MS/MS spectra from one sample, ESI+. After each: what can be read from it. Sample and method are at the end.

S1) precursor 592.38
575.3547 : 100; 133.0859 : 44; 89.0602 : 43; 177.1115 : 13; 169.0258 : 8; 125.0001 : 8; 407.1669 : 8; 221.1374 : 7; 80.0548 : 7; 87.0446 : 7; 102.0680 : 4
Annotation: Fragments with one fitting formula: 133.0859 C6H13O3+, 89.0602 C4H9O2+, 87.0446 C4H7O2+. Eluted at 5.8 min.

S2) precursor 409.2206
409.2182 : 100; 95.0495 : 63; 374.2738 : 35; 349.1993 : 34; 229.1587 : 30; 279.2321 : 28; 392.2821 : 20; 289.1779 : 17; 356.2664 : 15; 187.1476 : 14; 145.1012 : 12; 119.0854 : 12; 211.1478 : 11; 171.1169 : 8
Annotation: Fragments with one fitting formula: 171.1169 C13H15+, 145.1012 C11H13+, 119.0854 C9H11+, 95.0495 C6H7O+. Eluted at 5.8 min.

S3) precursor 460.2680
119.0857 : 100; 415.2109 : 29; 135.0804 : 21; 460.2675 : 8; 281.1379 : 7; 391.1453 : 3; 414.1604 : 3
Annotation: Fragments with one fitting formula: 135.0804 C9H11O+, 119.0857 C9H11+. Eluted at 5.9 min.

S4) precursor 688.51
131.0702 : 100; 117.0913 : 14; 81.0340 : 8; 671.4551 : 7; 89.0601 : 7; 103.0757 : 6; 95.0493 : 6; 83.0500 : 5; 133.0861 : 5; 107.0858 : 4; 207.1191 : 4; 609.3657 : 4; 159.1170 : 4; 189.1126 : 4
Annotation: Fragments with one fitting formula: 131.0702 C6H11O3+, 117.0913 C6H13O2+, 103.0757 C5H11O2+, 89.0601 C4H9O2+, 81.0340 C5H5O+. Eluted at 5.9 min.

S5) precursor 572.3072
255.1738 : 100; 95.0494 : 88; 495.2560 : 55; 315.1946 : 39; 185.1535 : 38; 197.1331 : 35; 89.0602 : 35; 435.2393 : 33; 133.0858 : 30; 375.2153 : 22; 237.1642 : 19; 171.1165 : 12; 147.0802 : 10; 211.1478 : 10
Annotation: Fragments with one fitting formula: 171.1165 C13H15+, 133.0858 C6H13O3+, 95.0494 C6H7O+, 89.0602 C4H9O2+. Eluted at 6.0 min.

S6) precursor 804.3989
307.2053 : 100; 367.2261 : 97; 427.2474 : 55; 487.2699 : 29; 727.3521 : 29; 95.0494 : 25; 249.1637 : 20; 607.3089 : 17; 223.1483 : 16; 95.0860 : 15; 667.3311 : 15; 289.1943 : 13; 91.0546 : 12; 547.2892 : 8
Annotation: Fragments with one fitting formula: 95.0860 C7H11+, 95.0494 C6H7O+, 91.0546 C7H7+. Eluted at 6.1 min.

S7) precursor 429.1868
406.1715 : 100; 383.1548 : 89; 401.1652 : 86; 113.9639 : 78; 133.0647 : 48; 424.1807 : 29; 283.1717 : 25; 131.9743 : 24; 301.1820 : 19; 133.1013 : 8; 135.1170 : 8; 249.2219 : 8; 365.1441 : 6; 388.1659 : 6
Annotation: Fragments with one fitting formula: 135.1170 C10H15+, 133.1013 C10H13+. Eluted at 6.2 min.

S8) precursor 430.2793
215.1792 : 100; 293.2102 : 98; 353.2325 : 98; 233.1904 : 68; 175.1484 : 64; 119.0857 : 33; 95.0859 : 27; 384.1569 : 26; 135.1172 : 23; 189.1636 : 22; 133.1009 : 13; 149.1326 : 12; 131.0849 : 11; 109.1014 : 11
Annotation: Fragments with one fitting formula: 149.1326 C11H17+, 135.1172 C10H15+, 133.1009 C10H13+, 119.0857 C9H11+, 95.0859 C7H11+. Eluted at 6.2 min.

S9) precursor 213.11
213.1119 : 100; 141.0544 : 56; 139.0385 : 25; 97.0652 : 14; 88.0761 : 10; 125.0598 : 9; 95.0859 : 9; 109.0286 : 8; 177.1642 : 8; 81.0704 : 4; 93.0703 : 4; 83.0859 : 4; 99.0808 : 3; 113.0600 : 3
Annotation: Fragments with one fitting formula: 99.0808 C6H11O+, 88.0761 C4H10NO+, 83.0859 C6H11+. Eluted at 6.2 min.

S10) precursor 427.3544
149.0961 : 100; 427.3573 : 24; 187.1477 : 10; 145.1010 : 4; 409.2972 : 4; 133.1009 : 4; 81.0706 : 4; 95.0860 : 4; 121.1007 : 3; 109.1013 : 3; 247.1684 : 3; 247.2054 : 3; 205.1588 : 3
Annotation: Fragments with one fitting formula: 149.0961 C10H13O+. Eluted at 6.3 min.

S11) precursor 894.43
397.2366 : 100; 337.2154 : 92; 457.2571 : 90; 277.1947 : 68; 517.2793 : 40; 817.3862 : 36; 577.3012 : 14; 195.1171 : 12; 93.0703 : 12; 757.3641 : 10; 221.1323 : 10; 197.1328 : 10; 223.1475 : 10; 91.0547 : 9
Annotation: Fragments with one fitting formula: 93.0703 C7H9+, 91.0547 C7H7+. Eluted at 6.4 min.

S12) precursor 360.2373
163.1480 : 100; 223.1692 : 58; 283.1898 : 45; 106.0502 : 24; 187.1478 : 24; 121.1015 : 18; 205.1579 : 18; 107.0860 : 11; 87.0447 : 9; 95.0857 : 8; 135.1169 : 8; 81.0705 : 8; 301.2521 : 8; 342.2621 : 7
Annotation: Fragments with one fitting formula: 163.1480 C12H19+, 121.1015 C9H13+, 107.0860 C8H11+, 106.0502 C3H8NO3+, 87.0447 C4H7O2+. Eluted at 6.5 min.

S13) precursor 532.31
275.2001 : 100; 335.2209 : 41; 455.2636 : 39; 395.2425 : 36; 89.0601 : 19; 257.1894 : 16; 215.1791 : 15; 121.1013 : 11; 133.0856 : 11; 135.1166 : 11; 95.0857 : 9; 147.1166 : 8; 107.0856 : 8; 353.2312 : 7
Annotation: Fragments with one fitting formula: 147.1166 C11H15+, 135.1166 C10H15+, 121.1013 C9H13+, 95.0857 C7H11+, 89.0601 C4H9O2+. Eluted at 6.5 min.

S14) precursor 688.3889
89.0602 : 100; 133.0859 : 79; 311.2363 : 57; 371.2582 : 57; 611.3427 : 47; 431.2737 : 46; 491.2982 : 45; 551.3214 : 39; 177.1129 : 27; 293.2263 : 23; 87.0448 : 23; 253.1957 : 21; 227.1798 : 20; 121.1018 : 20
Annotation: Fragments with one fitting formula: 133.0859 C6H13O3+, 121.1018 C9H13+, 89.0602 C4H9O2+, 87.0448 C4H7O2+. Eluted at 6.6 min.

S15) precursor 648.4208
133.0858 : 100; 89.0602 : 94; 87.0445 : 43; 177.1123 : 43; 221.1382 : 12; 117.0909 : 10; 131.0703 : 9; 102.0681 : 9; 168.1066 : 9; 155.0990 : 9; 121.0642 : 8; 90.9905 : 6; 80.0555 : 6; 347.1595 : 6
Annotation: Fragments with one fitting formula: 133.0858 C6H13O3+, 131.0703 C6H11O3+, 117.0909 C6H13O2+, 89.0602 C4H9O2+, 87.0445 C4H7O2+. Eluted at 6.6 min.

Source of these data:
Organism: Homo sapiens
Acquired on: Q Exactive
Material: feces
Method: Q Exactive
Study: AMG SeedGrant
Repository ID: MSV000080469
